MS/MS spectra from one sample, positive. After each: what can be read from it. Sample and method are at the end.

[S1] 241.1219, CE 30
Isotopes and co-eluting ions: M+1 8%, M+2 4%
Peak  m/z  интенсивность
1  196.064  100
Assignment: Mass differences fit C2H7N to 196.064. Ion formula C8H21N2O4S+; adduct and structure open. This scan alone may not settle the call. Eluted at 399 s.

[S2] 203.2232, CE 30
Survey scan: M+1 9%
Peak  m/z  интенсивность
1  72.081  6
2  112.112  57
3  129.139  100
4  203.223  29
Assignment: Fragment formulas: 129.139 C7H17N2+, 72.081 C4H10N+. Likely formula C10H26N4 ([M+H]+, ion C10H27N4+). Likely class: Organonitrogen compounds. Eluted at 402 s.
Candidates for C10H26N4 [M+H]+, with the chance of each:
- Spermine, NCCCNCCCCNCCCN, p=0.30
- other, p=0.70

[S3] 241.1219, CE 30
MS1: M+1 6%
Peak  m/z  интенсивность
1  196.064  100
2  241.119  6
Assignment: Mass differences fit C2H7N to 196.064. Ion formula C8H21N2O4S+; adduct and structure open. This scan alone may not settle the call. Eluted at 402 s.

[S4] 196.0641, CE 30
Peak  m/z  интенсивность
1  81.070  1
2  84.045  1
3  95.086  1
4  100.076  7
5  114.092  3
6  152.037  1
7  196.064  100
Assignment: Main product ions: 152.037 C4H10NO3S+, 114.092 C6H12NO+, 100.076 C5H10NO+, 84.045 C4H6NO+, 81.070 C6H9+. Likely MES, O=S(=O)(O)CCN1CCOCC1 or a close isomer (C6H13NO4S, [M+H]+). The spectrum may be mixed. Eluted at 404 s.
Candidates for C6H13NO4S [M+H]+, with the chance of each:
- MES, O=S(=O)(O)CCN1CCOCC1, p=0.45
- other, p=0.55

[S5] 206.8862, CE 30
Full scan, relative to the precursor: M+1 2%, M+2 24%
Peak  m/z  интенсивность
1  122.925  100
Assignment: Reads as inorganic or metal-containing ion. Eluted at 405 s.

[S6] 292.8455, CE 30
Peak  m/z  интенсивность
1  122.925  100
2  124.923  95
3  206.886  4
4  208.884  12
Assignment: Reads as inorganic or metal-containing ion. Eluted at 405 s.

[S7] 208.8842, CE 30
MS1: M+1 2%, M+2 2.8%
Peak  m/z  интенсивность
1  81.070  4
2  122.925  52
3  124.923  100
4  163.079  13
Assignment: Reads as inorganic or metal-containing ion. Eluted at 406 s.

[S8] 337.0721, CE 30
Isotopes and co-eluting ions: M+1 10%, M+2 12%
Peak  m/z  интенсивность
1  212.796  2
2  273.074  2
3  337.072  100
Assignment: Ion formula C11H22KO7S+; adduct and structure open. Another ion of the same compound would help confirm this. Eluted at 407 s.

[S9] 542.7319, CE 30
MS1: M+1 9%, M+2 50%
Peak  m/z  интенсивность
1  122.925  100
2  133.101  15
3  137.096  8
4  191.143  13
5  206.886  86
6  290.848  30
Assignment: Low-mass fragments fit 137.096 C9H13O+, 133.101 C10H13+. No confident formula. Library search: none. Eluted at 407 s.

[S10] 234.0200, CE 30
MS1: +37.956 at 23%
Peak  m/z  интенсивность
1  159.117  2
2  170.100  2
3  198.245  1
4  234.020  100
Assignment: Tentative composition C6H13KNO4S+. Another ion of the same compound would help confirm this. Eluted at 407 s.

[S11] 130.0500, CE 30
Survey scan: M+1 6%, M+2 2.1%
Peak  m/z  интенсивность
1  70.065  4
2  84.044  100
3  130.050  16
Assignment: Mass differences fit CH2O2 to 84.044. Likely formula C5H7NO3 ([M+H]+, ion C5H8NO3+). Eluted at 408 s.
Candidates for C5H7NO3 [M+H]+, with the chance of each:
- Pyroglutamic acid, O=C1CCC(C(=O)O)N1, p=0.23
- other, p=0.77

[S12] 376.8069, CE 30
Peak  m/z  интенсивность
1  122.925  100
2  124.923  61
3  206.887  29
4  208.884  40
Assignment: Reads as inorganic or metal-containing ion. Eluted at 408 s.

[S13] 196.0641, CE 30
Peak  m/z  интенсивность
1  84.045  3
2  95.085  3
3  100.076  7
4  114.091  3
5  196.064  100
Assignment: Fragments: 100.076 C5H10NO+, 84.045 C4H6NO+. Likely MES, O=S(=O)(O)CCN1CCOCC1 or a close isomer (C6H13NO4S, [M+H]+). Likely class: Oxazinanes. The spectrum may be mixed. Eluted at 408 s.
Candidates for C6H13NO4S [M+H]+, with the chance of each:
- MES, O=S(=O)(O)CCN1CCOCC1, p=0.47
- other, p=0.53

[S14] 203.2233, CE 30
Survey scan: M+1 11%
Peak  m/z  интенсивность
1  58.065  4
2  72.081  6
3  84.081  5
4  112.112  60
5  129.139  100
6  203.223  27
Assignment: Main product ions: 129.139 C7H17N2+, 72.081 C4H10N+. Likely formula C10H26N4 ([M+H]+, ion C10H27N4+). Likely class: Organonitrogen compounds. Eluted at 408 s.
Candidates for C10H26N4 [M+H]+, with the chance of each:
- Spermine, NCCCNCCCCNCCCN, p=0.30
- other, p=0.70

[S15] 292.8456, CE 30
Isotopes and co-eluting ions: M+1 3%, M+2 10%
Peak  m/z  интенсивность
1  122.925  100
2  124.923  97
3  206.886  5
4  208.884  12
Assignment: Reads as inorganic or metal-containing ion. Eluted at 409 s.

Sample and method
Source: Arabidopsis thaliana
Instrument: Thermo Q Exactive HF hybrid Orbitrap
This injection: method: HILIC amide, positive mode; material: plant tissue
Project: Arabidopsis Nit1 knockout metabolomics
Repository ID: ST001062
